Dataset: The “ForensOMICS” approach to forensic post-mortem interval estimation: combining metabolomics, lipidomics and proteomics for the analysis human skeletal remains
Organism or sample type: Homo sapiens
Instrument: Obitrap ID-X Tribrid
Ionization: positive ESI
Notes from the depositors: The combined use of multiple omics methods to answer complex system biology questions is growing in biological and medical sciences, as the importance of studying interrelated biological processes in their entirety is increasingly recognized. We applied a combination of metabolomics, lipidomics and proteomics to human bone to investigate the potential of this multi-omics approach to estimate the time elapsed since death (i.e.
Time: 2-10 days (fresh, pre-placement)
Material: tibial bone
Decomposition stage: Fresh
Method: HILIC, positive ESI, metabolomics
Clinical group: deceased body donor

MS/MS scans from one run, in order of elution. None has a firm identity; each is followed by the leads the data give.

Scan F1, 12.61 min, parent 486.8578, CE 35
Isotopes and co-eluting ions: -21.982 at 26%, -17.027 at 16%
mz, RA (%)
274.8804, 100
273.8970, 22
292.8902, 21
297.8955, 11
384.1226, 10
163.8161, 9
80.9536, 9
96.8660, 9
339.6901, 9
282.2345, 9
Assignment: Likely inorganic or metal-containing ion. Estimated probability 0.80.

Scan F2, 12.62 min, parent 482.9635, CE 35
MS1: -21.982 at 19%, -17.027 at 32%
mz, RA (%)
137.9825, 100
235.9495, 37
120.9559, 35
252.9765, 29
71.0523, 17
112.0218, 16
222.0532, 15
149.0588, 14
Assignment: Likely inorganic or metal-containing ion. Estimated probability 0.80.

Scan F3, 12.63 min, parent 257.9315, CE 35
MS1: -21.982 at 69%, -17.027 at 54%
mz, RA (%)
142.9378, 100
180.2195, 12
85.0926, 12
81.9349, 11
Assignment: Likely inorganic or metal-containing ion. Estimated probability 0.65.

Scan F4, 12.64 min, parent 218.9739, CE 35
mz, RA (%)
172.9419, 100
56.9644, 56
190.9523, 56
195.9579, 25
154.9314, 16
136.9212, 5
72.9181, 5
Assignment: Likely inorganic or metal-containing ion. Estimated probability 0.80.

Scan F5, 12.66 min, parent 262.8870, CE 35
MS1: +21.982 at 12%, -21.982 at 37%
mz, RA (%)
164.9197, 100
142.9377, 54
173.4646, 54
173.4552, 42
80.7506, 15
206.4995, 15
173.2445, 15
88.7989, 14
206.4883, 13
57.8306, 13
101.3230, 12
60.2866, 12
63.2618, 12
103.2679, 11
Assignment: Likely inorganic or metal-containing ion. A better scan would help confirm this. Estimated probability 0.78.

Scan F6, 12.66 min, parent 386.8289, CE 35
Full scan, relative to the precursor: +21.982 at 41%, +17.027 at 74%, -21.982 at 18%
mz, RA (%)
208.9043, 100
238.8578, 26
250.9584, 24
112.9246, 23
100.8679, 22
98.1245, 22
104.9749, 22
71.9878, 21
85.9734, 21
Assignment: Likely inorganic or metal-containing ion. Estimated probability 0.65.

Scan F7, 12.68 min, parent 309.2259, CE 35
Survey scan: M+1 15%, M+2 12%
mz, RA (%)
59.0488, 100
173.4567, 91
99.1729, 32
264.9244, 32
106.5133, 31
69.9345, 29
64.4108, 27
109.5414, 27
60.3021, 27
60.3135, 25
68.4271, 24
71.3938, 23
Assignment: [M+H]+ of C15H32O6; best candidate, uncertain: PPG (5), CC(O)COC(C)COC(C)COC(C)COC(C)CO. Some main peaks are unassigned, so the spectrum may be mixed.

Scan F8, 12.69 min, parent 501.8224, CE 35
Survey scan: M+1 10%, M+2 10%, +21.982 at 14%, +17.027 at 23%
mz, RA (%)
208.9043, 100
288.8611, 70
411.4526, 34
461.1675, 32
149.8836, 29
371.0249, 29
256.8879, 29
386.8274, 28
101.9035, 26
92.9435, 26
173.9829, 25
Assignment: Likely inorganic or metal-containing ion. Estimated probability 0.65.

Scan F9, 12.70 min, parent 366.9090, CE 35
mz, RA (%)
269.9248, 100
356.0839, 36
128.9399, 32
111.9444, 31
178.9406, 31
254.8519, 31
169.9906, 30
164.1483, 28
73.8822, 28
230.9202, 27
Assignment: Likely inorganic or metal-containing ion. Estimated probability 0.65.

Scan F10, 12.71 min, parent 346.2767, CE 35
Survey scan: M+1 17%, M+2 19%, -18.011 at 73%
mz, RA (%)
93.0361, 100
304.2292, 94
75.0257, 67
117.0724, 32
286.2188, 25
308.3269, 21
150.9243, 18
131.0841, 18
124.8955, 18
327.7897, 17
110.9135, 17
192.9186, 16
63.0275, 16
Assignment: Neutral losses: C3H6 to 304.2292. Candidate ion formulas, none certain: C19H40NO2S+ (53% of fragment height). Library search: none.

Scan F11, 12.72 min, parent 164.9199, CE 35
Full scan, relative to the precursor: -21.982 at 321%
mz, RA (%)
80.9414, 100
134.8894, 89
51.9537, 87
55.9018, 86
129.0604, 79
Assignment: Likely inorganic or metal-containing ion. Estimated probability 0.65.

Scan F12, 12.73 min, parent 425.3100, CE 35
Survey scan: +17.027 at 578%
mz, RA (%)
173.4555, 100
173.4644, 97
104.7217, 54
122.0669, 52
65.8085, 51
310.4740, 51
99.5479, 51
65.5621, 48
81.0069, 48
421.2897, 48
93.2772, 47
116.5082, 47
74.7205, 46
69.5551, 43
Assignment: Tentative composition C21H45O8+. A better scan would help confirm this. Some main peaks are unassigned, so the spectrum may be mixed.

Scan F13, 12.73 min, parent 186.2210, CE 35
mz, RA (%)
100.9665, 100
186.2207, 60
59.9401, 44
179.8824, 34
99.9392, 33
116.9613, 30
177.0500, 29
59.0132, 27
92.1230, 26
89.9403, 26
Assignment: Tentative composition C12H28N+. Some main peaks are unassigned, so the spectrum may be mixed.

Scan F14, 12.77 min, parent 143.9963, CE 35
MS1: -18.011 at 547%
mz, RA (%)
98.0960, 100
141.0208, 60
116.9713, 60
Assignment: Likely inorganic or metal-containing ion. A better scan would help confirm this. Estimated probability 0.78.

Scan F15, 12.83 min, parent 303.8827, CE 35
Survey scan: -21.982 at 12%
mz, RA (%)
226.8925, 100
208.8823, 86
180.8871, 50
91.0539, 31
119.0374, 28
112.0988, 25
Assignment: Likely inorganic or metal-containing ion. Estimated probability 0.80.

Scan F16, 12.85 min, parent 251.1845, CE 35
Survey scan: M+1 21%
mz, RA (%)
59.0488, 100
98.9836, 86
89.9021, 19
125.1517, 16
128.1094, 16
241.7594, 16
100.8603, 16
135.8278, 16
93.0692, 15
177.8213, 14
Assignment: Composition C12H27O5+; not identified further. A better scan would help confirm this. Some main peaks are unassigned, so the spectrum may be mixed.

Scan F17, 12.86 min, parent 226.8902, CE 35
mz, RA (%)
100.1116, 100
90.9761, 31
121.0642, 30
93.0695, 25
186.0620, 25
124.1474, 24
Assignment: No formula scored well. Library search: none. The spectrum may be mixed.

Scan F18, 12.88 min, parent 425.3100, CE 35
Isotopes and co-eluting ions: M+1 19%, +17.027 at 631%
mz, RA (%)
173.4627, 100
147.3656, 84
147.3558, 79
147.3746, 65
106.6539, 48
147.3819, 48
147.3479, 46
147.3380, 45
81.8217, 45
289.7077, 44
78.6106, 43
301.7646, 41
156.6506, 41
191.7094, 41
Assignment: Tentative composition C21H45O8+. A better scan would help confirm this. Some main peaks are unassigned, so the spectrum may be mixed.

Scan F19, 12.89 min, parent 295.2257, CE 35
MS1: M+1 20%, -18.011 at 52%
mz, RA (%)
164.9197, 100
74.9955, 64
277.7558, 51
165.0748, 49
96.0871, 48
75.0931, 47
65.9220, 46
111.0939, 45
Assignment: Composition C18H31O3+; not identified further. A better scan would help confirm this. Some main peaks are unassigned, so the spectrum may be mixed.

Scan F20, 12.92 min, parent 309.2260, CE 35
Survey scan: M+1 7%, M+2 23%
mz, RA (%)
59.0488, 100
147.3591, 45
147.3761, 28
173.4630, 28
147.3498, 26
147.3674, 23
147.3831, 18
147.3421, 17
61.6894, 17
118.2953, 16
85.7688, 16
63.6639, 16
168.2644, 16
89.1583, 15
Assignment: Composition C15H33O6+; not identified further. A better scan would help confirm this. Some main peaks are unassigned, so the spectrum may be mixed.

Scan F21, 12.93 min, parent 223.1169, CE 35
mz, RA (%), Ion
73.0280, 100, C3H5O2+
186.2292, 25, 
216.2441, 24, 
69.1006, 21, 
Assignment: Tentative composition C9H19O6+. Estimated probability 0.83. The spectrum may be mixed.

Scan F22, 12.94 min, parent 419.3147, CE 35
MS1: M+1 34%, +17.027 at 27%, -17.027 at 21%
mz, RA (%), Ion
149.0227, 100, C8H5O3+
71.0851, 35, C5H11+
85.1008, 26, C6H13+
299.7875, 23, 
215.7932, 23, 
327.3568, 21, 
68.9399, 20, 
122.9226, 18, 
157.9008, 18, 
Assignment: Ion C26H43O4+, likely [M+H]+ of C26H42O4; structure open. Likely class: Benzene and substituted derivatives. Estimated probability 0.79.
Chance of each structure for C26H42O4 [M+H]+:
  0.30 Diisononyl phthalate, CC(C)CCCCCCOC(=O)c1ccccc1C(=O)OCCCCCCC(C)C
  0.05 Octyl decyl phthalate, CCCCCCCCCCOC(=O)c1ccccc1C(=O)OCCCCCCCC
  0.03 Maxacalcitol, C=C1C(=CC=C2CCCC3(C)C2CCC3C(C)OCCC(C)(C)O)CC(O)CC1O
  0.62 not listed

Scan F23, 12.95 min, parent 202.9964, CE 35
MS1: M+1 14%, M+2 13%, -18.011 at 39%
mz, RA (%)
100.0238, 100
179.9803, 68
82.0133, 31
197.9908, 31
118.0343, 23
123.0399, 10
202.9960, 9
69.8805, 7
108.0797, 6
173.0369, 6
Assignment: Likely magnesium adduct ion: MgC4H7N2O4S+. Estimated probability 0.50.

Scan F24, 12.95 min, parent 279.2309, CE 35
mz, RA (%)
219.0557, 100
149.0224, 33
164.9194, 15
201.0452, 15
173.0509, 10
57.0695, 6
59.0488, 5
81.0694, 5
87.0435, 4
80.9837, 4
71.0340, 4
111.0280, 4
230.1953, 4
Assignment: Composition C18H31O2+; not identified further. This ion alone may not settle the call. The spectrum may be mixed.

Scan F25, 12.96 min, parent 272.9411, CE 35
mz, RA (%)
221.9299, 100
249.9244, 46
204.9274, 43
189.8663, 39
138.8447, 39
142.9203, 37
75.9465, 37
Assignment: Likely inorganic or metal-containing ion. Estimated probability 0.65.

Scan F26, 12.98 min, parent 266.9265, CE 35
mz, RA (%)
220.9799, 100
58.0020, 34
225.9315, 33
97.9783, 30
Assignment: Likely inorganic or metal-containing ion. Estimated probability 0.65. The spectrum may be mixed.

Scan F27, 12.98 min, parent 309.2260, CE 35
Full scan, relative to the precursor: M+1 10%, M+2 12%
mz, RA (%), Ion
59.0488, 100, C3H7O+
181.2273, 24, 
216.0491, 24, 
74.0661, 22, 
104.8948, 22, 
Assignment: [M+H]+ of C15H32O6; best candidate, uncertain: PPG (5), CC(O)COC(C)COC(C)COC(C)COC(C)CO. Estimated probability 0.51.
Chance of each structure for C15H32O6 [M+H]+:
  0.51 PPG (5), CC(O)COC(C)COC(C)COC(C)COC(C)CO
  0.49 not listed

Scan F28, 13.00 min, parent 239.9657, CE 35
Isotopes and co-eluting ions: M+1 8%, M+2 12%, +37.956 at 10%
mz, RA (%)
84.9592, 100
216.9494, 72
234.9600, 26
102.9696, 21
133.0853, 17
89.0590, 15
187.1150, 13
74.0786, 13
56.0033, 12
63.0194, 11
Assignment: Likely inorganic or metal-containing ion. Estimated probability 0.80.

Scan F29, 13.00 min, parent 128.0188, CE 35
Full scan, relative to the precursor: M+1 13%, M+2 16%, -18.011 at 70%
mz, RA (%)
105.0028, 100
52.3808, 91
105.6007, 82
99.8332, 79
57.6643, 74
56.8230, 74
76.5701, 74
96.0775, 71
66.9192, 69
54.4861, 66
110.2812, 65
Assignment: Likely magnesium adduct ion: MgC3H6NO3+. A better scan would help confirm this. Estimated probability 0.78.
